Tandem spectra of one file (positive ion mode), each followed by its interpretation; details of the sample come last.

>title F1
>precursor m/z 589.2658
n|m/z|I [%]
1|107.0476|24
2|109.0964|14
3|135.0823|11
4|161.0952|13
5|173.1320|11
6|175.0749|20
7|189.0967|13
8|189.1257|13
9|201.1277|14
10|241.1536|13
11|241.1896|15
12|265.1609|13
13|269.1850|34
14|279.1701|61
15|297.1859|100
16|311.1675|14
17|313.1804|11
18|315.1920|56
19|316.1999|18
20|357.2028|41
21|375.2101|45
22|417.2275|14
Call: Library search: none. No formula scored well. Precursor loses C12H20O10 to 265.1609. tR 2.8 min.

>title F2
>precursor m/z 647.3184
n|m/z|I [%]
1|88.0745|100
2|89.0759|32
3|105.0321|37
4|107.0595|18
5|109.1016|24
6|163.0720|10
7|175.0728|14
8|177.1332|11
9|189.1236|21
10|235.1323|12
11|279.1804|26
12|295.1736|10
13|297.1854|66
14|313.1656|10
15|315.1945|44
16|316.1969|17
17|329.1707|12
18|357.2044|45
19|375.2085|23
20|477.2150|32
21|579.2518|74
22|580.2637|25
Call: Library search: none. No formula scored well. Precursor loses C5H8 to 579.2518. Fragments with one fitting formula: 109.1016 C8H13+, 88.0745 C4H10NO+. tR 2.9 min.

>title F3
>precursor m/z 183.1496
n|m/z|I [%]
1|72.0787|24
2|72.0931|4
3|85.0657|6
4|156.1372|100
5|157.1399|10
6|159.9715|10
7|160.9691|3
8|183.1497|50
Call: Tentative composition C10H19N2O+. This scan alone may not settle the call. tR 2.9 min.
Possible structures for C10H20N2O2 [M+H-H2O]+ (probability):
Valrocemide, CCCC(CCC)C(=O)NCC(N)=O (0.30)
something else (0.70)

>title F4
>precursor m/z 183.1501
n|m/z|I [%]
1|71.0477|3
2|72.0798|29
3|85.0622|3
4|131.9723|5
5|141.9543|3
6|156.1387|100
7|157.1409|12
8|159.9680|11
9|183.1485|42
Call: C10H19N2O+; most likely C10H18N2O as [M+H]+. No structure assigned. This scan alone may not settle the call. tR 2.9 min.
Possible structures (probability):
N-(1-cyano-2-methylpropyl)-3-methylbutanamide, CC(C)CC(=O)NC(C#N)C(C)C as [M+H]+ (0.07)
Valrocemide, CCCC(CCC)C(=O)NCC(N)=O as [M+H-H2O]+ (0.04)
N-(1-cyano-2-methylpropyl)-2,2-dimethylpropanamide, CC(C)C(C#N)NC(=O)C(C)(C)C as [M+H]+ (0.03)
something else (0.86)

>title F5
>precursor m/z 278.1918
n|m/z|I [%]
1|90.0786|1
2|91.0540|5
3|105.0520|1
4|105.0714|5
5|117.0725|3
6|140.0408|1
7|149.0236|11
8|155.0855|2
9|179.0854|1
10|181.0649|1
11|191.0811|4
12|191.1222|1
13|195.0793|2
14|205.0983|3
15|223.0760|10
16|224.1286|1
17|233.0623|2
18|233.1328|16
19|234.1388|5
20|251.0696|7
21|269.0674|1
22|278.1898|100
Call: Main product ions: 233.1328 C18H17+, 105.0714 C8H9+. Composition C20H24N+; not identified further. tR 3.0 min.

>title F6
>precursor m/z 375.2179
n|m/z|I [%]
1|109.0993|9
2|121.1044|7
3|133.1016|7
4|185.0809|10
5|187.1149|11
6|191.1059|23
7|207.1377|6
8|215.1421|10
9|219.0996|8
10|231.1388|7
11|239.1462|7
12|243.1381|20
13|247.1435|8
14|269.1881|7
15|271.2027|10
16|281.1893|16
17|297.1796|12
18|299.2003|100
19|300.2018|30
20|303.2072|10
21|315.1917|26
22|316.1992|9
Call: Assigned ions: 315.1917 C20H27O3+, 299.2003 C20H27O2+, 243.1381 C16H19O2+, 191.1059 C12H15O2+. C22H31O5+; most likely C22H30O5 as [M+H]+. No structure assigned. tR 3.0 min.

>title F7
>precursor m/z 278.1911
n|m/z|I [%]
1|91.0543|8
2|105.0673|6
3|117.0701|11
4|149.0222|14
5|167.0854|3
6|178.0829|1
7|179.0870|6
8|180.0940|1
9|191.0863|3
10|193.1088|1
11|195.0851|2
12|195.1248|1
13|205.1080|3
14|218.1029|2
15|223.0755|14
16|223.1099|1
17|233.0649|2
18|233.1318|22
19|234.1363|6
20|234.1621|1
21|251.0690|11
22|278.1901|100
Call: Assigned ions: 233.1318 C18H17+, 179.0870 C14H11+, 117.0701 C9H9+, 91.0543 C7H7+. Composition C20H24N+; not identified further. tR 3.0 min.

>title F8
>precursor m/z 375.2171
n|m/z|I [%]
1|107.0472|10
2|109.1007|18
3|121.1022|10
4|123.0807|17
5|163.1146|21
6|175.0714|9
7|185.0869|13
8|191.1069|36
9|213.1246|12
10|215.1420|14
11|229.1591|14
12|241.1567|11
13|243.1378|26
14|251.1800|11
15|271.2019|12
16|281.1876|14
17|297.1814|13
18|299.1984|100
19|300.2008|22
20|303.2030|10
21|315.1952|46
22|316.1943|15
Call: Fragment formulas: 315.1952 C20H27O3+, 299.1984 C20H27O2+, 243.1378 C16H19O2+, 191.1069 C12H15O2+, 123.0807 C8H11O+, 109.1007 C8H13+. C22H31O5+; most likely C22H30O5 as [M+H]+. No structure assigned. tR 3.0 min.

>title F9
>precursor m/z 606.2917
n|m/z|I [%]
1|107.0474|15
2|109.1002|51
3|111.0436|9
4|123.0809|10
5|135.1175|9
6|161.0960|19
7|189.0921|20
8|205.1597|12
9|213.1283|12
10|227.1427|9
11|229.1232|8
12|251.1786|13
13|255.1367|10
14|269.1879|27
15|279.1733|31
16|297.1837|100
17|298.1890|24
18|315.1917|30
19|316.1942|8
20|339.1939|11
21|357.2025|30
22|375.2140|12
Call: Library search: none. Candidate ion formulas, none certain: C31H44NO11+ 0.16. Fragments with one fitting formula: 135.1175 C10H15+. tR 3.1 min.

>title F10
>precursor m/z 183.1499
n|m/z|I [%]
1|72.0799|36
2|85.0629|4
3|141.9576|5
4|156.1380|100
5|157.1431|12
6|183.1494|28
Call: C10H19N2O+; most likely C10H18N2O as [M+H]+. No structure assigned. This scan alone may not settle the call. tR 3.2 min.
Possible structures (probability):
N-(1-cyano-2-methylpropyl)-3-methylbutanamide, CC(C)CC(=O)NC(C#N)C(C)C as [M+H]+ (0.07)
Valrocemide, CCCC(CCC)C(=O)NCC(N)=O as [M+H-H2O]+ (0.04)
N-(1-cyano-2-methylpropyl)-2,2-dimethylpropanamide, CC(C)C(C#N)NC(=O)C(C)(C)C as [M+H]+ (0.03)
something else (0.86)

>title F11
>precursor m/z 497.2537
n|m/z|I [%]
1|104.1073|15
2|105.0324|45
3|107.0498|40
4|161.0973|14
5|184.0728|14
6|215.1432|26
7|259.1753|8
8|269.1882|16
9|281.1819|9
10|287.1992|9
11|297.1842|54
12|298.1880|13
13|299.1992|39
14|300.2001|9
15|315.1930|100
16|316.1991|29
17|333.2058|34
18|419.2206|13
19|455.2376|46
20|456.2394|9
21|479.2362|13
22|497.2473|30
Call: Fragment formulas: 455.2376 C27H35O6+, 315.1930 C20H27O3+, 297.1842 C20H25O2+. Tentative composition C29H37O7+. tR 3.2 min.

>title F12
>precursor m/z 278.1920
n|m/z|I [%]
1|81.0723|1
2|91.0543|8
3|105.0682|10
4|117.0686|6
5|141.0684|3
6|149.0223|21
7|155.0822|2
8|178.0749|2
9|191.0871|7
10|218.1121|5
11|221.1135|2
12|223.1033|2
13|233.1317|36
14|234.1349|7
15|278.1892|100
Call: Composition C20H24N+; not identified further. This scan alone may not settle the call. tR 3.3 min.

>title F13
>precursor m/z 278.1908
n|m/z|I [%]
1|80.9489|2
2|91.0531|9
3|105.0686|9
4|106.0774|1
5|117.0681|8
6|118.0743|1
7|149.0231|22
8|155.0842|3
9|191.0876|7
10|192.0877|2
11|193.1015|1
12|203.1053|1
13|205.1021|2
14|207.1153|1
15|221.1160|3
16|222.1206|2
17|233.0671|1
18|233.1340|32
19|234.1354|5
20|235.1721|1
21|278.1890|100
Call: Composition C20H24N+; not identified further. This scan alone may not settle the call. tR 3.3 min.

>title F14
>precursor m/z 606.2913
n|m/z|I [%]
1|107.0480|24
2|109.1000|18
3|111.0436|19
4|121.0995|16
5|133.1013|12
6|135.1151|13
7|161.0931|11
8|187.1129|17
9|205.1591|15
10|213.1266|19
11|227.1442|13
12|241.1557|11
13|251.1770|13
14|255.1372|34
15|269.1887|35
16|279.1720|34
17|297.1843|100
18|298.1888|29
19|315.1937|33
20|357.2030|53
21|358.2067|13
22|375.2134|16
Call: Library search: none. Candidate ion formulas, none certain: C31H44NO11+ 0.16. tR 3.3 min.

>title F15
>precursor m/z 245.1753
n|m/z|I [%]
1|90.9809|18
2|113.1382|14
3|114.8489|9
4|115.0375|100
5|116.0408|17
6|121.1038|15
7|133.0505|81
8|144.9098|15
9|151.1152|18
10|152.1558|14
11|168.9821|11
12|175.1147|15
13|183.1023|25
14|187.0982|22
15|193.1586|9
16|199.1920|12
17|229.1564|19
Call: C13H25O4+; most likely C13H24O4 as [M+H]+. No structure assigned. This scan alone may not settle the call. tR 3.4 min.

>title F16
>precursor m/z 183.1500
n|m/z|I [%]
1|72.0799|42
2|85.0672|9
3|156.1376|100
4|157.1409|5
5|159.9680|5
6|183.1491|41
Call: C10H19N2O+; most likely C10H18N2O as [M+H]+. No structure assigned. This scan alone may not settle the call. tR 3.4 min.
Possible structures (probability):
N-(1-cyano-2-methylpropyl)-3-methylbutanamide, CC(C)CC(=O)NC(C#N)C(C)C as [M+H]+ (0.07)
Valrocemide, CCCC(CCC)C(=O)NCC(N)=O as [M+H-H2O]+ (0.04)
N-(1-cyano-2-methylpropyl)-2,2-dimethylpropanamide, CC(C)C(C#N)NC(=O)C(C)(C)C as [M+H]+ (0.03)
something else (0.86)

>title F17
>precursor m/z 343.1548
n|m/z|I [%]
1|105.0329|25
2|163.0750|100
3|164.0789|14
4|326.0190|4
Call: Fragment formulas: 163.0750 C10H11O2+, 105.0329 C7H5O+. Tentatively Di(propylene glycol) dibenzoate, CC(COCC(C)OC(=O)c1ccccc1)OC(=O)c1ccccc1 (C20H22O5, [M+H]+). Class: Benzene and substituted derivatives. tR 3.5 min.
Possible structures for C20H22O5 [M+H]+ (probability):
Di(propylene glycol) dibenzoate, CC(COCC(C)OC(=O)c1ccccc1)OC(=O)c1ccccc1 (0.60)
2-(2-benzoyloxypropoxy)propyl benzoate, CC(COC(=O)c1ccccc1)OCC(C)OC(=O)c1ccccc1 (0.11)
3-(3-benzoyloxypropoxy)propyl benzoate, O=C(OCCCOCCCOC(=O)c1ccccc1)c1ccccc1 (0.10)
2-(1-benzoyloxypropan-2-yloxy)propyl benzoate, CC(COC(=O)c1ccccc1)OC(C)COC(=O)c1ccccc1 (0.09)
something else (0.10)

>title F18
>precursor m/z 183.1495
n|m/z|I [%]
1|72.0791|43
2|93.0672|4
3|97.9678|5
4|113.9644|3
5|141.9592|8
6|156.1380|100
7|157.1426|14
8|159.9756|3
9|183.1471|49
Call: C10H19N2O+; most likely C10H18N2O as [M+H]+. No structure assigned. This scan alone may not settle the call. tR 3.5 min.
Possible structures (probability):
N-(1-cyano-2-methylpropyl)-3-methylbutanamide, CC(C)CC(=O)NC(C#N)C(C)C as [M+H]+ (0.07)
Valrocemide, CCCC(CCC)C(=O)NCC(N)=O as [M+H-H2O]+ (0.04)
N-(1-cyano-2-methylpropyl)-2,2-dimethylpropanamide, CC(C)C(C#N)NC(=O)C(C)(C)C as [M+H]+ (0.03)
something else (0.86)

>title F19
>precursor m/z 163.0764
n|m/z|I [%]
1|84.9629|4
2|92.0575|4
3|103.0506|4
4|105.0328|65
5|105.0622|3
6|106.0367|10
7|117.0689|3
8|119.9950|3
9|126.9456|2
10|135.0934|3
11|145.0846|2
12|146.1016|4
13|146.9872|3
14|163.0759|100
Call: Composition C10H11O2+; not identified further. This scan alone may not settle the call. tR 3.5 min.
Possible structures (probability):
Allyl benzoate, C=CCOC(=O)c1ccccc1 as [M+H]+ (0.34)
Benzoylacetone, CC(=O)CC(=O)c1ccccc1 as [M+H]+ (0.10)
3-hydroxypropyl benzoate, O=C(OCCCO)c1ccccc1 as [M+H-H2O]+ (0.05)
something else (0.51)

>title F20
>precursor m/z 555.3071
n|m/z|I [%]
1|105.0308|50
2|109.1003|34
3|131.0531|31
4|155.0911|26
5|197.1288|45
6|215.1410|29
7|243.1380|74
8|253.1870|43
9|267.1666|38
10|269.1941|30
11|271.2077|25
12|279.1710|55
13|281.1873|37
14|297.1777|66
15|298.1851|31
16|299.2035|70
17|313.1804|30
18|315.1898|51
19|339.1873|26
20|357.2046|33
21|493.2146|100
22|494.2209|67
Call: Composition C31H43N2O7+; not identified further. This ion alone may not settle the call. tR 3.5 min.

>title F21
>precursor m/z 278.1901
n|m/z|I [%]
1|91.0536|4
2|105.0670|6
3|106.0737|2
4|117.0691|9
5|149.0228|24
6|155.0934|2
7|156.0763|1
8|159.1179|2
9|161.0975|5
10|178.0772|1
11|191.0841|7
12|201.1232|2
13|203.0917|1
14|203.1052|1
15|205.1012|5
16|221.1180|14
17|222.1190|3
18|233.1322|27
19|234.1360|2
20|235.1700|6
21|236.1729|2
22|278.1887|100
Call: Composition C20H24N+; not identified further. This scan alone may not settle the call. tR 3.6 min.

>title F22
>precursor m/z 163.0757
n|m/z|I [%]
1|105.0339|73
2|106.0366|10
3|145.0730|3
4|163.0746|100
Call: Composition C10H11O2+; not identified further. This scan alone may not settle the call. tR 3.6 min.
Possible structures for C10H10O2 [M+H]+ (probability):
Benzoylacetone, CC(=O)CC(=O)c1ccccc1 (0.39)
Allyl benzoate, C=CCOC(=O)c1ccccc1 (0.08)
something else (0.53)

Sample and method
Organism or sample type: Euphorbia weberbaueri
MS platform: Maxis II q-TOF
Preparation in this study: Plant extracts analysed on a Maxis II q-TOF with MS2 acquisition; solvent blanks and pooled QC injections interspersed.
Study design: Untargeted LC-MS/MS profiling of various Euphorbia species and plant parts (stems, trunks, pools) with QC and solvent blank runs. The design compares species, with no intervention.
Project: Various plant parts
MassIVE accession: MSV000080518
